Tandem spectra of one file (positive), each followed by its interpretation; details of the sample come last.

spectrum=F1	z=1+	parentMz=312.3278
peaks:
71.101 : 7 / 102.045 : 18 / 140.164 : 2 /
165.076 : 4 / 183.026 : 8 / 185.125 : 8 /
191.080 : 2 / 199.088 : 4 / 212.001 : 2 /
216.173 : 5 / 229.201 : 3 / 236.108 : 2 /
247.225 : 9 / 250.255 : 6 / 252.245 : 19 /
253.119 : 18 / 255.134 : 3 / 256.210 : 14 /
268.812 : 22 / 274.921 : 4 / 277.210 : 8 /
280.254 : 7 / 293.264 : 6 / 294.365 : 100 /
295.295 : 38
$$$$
Best ion formula, uncertain: C20H42NO+. Some main peaks are unassigned, so the spectrum may be mixed. RT 547 s.

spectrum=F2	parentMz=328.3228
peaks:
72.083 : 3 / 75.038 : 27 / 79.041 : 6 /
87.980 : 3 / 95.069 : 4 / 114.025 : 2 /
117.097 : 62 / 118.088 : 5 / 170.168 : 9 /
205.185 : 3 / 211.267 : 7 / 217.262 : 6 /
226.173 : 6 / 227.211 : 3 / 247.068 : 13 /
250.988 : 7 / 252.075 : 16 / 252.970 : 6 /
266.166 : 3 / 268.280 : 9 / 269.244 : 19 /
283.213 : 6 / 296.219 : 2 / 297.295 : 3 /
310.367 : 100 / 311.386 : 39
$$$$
Best ion formula, uncertain: C20H42NO2+. Some main peaks are unassigned, so the spectrum may be mixed. RT 561 s.

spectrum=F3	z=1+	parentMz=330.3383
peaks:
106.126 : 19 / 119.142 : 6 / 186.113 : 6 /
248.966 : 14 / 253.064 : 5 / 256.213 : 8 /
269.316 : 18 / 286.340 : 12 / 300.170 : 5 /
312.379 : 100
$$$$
Best ion formula, uncertain: C20H44NO2+. Some main peaks are unassigned, so the spectrum may be mixed. RT 545 s.

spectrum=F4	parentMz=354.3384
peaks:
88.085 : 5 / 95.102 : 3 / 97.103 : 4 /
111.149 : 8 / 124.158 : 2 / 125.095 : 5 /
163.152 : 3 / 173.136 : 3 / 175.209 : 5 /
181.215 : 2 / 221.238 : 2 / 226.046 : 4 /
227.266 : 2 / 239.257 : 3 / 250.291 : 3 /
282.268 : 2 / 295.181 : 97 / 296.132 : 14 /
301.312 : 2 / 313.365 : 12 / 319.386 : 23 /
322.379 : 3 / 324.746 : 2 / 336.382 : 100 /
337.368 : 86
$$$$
Best ion formula, uncertain: C22H44NO2+. A better scan would help confirm this. Some main peaks are unassigned, so the spectrum may be mixed. RT 546 s.

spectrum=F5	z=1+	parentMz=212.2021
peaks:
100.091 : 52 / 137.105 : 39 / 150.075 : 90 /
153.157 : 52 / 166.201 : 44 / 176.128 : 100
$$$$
Best ion formula, uncertain: C13H26NO+. Some main peaks are unassigned, so the spectrum may be mixed. RT 554 s.

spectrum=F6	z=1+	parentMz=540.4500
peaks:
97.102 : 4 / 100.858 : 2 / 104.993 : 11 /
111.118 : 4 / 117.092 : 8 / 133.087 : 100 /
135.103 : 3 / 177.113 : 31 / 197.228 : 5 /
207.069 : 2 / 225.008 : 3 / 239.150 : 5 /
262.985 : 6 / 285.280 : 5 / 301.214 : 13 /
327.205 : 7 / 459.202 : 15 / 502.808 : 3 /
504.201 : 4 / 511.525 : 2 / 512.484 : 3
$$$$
[M+NH4]+ of C28H58O8; a weak lead is CCCCCCCCCCCCCCOCCOCCOCCOCCOCCOCCOCCO or something close to it. RT 538 s.
Fragment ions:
- m/z 97.102 C7H13+
- m/z 117.092 C6H13O2+
- m/z 197.228 C14H29+
- m/z 239.150 C10H23O6+
- m/z 285.280 C18H37O2+
Structure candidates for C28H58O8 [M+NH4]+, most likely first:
- CCCCCCCCCCCCCCOCCOCCOCCOCCOCCOCCOCCO (0.51)
- other (0.49)

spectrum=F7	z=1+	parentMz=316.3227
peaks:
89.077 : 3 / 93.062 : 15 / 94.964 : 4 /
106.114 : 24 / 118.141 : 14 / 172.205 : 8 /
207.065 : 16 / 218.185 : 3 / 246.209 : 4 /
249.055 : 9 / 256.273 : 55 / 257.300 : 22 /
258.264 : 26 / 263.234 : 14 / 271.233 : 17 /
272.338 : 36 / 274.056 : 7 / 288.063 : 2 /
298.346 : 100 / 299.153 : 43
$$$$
Best ion formula, uncertain: C19H42NO2+. Some main peaks are unassigned, so the spectrum may be mixed. RT 533 s.

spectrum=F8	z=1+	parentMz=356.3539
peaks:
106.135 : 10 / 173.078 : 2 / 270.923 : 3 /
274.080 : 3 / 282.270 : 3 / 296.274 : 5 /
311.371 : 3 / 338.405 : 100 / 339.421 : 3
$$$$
Composition C22H46NO2+; not identified further. Some main peaks are unassigned, so the spectrum may be mixed. RT 545 s.

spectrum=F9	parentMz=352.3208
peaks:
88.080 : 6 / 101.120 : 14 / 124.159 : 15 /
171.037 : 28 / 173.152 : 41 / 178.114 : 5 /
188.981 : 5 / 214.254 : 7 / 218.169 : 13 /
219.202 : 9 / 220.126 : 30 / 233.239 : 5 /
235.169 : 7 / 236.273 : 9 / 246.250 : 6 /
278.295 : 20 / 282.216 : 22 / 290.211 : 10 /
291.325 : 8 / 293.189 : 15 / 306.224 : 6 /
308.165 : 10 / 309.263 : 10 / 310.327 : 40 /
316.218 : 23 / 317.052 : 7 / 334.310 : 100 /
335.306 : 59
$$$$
Composition C20H43NNaO2+; not identified further. This ion alone may not settle the call. Some main peaks are unassigned, so the spectrum may be mixed. RT 551 s.

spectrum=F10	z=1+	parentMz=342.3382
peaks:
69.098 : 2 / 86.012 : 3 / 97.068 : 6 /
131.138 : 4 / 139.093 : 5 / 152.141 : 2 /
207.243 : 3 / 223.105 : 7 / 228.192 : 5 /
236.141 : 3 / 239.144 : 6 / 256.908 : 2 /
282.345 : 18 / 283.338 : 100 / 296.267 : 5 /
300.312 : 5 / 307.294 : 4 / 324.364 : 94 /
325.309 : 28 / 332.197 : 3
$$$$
Composition C21H44NO2+; not identified further. RT 546 s.

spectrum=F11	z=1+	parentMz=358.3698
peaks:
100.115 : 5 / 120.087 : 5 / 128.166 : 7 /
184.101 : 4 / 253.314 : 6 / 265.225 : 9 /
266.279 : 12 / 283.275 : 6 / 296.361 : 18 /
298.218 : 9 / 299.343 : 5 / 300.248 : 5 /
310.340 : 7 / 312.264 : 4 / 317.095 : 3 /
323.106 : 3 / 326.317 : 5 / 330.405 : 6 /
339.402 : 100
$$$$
Best ion formula, uncertain: C22H48NO2+. RT 543 s.

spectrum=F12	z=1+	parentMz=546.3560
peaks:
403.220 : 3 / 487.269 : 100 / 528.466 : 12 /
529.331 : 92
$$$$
Composition C26H54NNaO7P+; not identified further. A better scan would help confirm this. RT 560 s.

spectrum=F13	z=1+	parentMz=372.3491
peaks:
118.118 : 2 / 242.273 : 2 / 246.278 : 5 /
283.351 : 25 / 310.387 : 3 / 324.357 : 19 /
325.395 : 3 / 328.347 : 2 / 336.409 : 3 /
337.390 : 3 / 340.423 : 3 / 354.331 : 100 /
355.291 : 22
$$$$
Best ion formula, uncertain: C22H46NO3+. Some main peaks are unassigned, so the spectrum may be mixed. RT 550 s.

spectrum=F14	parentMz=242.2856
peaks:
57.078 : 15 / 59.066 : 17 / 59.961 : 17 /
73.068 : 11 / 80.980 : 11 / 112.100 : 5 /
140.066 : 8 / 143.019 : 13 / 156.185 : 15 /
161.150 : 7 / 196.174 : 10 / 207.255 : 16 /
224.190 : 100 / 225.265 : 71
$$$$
Best ion formula, uncertain: C16H36N+. Some main peaks are unassigned, so the spectrum may be mixed. RT 543 s.

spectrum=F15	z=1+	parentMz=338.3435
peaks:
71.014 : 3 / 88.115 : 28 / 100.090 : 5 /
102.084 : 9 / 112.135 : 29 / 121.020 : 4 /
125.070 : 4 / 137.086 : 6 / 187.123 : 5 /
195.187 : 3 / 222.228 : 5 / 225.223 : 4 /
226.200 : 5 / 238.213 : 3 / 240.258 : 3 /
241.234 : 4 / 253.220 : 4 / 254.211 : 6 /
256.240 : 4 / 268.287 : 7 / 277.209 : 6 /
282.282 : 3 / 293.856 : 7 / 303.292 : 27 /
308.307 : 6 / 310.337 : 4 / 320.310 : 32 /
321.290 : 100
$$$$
Best ion formula, uncertain: C22H44NO+. A better scan would help confirm this. Some main peaks are unassigned, so the spectrum may be mixed. RT 549 s.

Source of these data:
Organism: Homo sapiens
MS platform: LTQ Orbitrap Velos
Time: 48 h
Material: cells
Treatment: viral protein NSP5 plasmid
Strain: HEK293T
Study: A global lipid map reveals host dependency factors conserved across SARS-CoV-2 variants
